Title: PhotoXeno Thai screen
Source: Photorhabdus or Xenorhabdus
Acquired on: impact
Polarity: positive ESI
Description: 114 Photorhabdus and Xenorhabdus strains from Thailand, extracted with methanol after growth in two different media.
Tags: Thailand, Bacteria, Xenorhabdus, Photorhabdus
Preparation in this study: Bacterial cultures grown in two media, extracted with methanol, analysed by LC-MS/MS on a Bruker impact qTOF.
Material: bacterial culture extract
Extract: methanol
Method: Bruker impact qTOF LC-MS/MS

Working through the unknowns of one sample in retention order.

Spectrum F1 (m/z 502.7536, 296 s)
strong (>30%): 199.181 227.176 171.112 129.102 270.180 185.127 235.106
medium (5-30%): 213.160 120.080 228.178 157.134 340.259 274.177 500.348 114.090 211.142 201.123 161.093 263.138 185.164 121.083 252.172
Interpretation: No annotation.

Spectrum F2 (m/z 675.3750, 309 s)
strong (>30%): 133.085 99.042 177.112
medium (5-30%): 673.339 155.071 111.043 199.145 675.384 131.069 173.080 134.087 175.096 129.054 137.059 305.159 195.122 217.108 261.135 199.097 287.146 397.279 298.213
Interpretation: C30H59O16+; most likely C30H58O16 as [M+H]+. No structure assigned. (p = 0.84).
Peaks:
675.384 C30H59O16+ (precursor)
397.279 C19H41O8+
305.159 C14H25O7+
287.146 C14H23O6+
261.135 C12H21O6+
217.108 C10H17O5+
199.097 C10H15O4+
195.122 C8H19O5+
173.080 C8H13O4+
155.071 C8H11O3+
137.059 C8H9O2+
129.054 C6H9O3+
111.043 C6H7O2+
99.042 C5H7O2+
Possible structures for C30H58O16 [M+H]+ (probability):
O=C(CCCCC(=O)OCCOCCOCCOCCOCCOCCO)OCCOCCOCCOCCOCCOCCO (in silico): 0.06
O=C(O)CCCCC(=O)OCCOCCOCCOCCOCCOCCOCCOCCOCCOCCOCCOCCO: 0.03
OCCOCCOCCOCCOCCOCCOC1COC2C(OCCOCCOCCOCCOCCOCCO)COC12 (in silico): 0.03
none of these: 0.88

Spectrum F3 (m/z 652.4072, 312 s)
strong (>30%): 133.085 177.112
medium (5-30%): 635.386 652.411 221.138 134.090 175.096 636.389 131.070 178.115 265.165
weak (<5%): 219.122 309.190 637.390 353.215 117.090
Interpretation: [M+NH4]+ of C28H58O15, probably HO-PEG14-OH, OCCOCCOCCOCCOCCOCCOCCOCCOCCOCCOCCOCCOCCOCCO. Likely class: Organooxygen compounds. (p = 0.83).
Peaks:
652.411 C28H62NO15+ (precursor)
635.386 C28H59O15+ loss of NH3
Possible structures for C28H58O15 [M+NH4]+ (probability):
HO-PEG14-OH, OCCOCCOCCOCCOCCOCCOCCOCCOCCOCCOCCOCCOCCOCCO: 0.83
none of these: 0.17

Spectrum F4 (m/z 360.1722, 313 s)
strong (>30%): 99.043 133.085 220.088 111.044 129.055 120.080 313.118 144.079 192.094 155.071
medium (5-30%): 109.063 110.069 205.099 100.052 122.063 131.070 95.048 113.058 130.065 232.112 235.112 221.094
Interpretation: Tentative formulas, best first: C16H30N3O2S2+ (score 0.56, explains 100%); C19H26N3O2S+ (score 0.17, explains 95%). Top candidate: [M+H]+ of C16H29N3O2S2. Under C16H30N3O2S2+: fragments: 235.112 C14H19OS+, 205.099 C8H17N2O2S+, 130.065 C9H8N+, 122.063 C4H12NOS+, 120.080 C8H10N+, 111.044 C6H7O2+, 110.069 C5H8N3+, 99.043 C5H7O2+, 95.048 C6H7O+.

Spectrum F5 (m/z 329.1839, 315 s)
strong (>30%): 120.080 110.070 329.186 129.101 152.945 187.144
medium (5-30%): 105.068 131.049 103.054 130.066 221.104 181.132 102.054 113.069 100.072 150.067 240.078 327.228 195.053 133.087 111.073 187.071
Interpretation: Tentative formulas, best first: C19H25N2O3+ (score 0.56, explains 78%). Top candidate: [M+H]+ of C19H24N2O3. Under C19H25N2O3+: peaks explained: 187.144 C9H19N2O2+, 181.132 C10H17N2O+, 131.049 C9H7O+, 130.066 C9H8N+, 129.101 C6H13N2O+, 120.080 C8H10N+, 113.069 C5H9N2O+, 105.068 C8H9+, 103.054 C8H7+, 102.054 C4H8NO2+.

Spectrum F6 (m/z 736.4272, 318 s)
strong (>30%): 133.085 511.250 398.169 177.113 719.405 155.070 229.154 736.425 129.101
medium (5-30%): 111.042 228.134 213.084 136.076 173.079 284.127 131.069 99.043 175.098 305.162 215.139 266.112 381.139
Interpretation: Losses from the precursor: NH3 to 719.405.

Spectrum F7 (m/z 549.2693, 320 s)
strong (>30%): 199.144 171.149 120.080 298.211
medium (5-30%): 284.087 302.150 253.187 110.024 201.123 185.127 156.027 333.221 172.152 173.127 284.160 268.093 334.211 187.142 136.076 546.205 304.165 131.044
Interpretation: Tentative formulas, best first: C33H38N2NaO4+ (score 0.28, explains 92%).

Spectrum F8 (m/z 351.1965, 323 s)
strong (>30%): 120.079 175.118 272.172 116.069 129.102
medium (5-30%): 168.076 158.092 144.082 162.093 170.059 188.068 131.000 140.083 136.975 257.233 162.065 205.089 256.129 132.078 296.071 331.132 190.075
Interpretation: Fragments with one fitting formula: 116.069 C5H10NO2+.

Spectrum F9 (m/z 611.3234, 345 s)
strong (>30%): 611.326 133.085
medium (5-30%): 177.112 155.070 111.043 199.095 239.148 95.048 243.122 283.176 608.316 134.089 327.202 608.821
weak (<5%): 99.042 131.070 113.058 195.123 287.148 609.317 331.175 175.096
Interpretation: Tentative formulas, best first: C28H51O14+ (score 0.40, explains 83%).

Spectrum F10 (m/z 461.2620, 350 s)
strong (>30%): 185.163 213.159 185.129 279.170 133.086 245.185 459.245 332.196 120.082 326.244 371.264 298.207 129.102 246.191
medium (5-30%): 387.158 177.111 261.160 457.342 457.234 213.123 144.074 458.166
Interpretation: Tentative formulas, best first: C25H37N2O6+ (score 0.20, explains 84%).

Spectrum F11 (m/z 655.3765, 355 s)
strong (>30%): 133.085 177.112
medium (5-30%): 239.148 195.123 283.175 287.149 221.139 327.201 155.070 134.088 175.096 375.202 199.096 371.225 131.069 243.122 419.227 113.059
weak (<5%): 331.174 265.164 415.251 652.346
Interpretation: Tentative formulas, best first: C38H55O9+ (score 0.18, explains 96%).

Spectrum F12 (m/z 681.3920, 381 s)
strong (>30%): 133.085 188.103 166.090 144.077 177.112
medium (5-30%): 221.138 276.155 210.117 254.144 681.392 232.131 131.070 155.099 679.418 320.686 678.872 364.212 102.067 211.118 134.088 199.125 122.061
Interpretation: Tentative formulas, best first: C33H62O12P+ (score 0.08, explains 89%).

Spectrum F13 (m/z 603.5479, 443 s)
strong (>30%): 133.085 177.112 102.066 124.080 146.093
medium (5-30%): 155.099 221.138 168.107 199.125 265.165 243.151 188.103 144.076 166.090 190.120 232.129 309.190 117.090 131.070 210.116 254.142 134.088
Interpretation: Tentative formulas, best first: C36H76O4P+ (score 0.13, explains 77%).

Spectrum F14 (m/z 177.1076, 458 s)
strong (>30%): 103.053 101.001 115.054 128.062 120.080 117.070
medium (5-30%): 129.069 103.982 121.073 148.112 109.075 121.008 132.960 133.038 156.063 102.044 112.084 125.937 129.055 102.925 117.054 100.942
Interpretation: Unknown.

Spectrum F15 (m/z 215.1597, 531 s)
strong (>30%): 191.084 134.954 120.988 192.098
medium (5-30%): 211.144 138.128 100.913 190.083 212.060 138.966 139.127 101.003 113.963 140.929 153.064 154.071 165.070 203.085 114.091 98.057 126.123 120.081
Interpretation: Fragments with one fitting formula: 138.128 C9H16N+.

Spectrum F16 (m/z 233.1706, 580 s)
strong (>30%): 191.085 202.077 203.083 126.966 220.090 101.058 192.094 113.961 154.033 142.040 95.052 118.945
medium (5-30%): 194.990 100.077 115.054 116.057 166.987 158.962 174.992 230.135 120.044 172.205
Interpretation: Fragments with one fitting formula: 100.077 C5H10NO+.

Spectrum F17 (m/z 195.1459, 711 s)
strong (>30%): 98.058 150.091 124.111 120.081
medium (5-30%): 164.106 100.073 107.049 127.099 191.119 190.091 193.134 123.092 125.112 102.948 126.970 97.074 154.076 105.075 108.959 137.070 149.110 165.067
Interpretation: Fragments with one fitting formula: 123.092 C7H11N2+. Tentative formulas, best first: C11H19N2O+ (score 0.13, explains 58%).
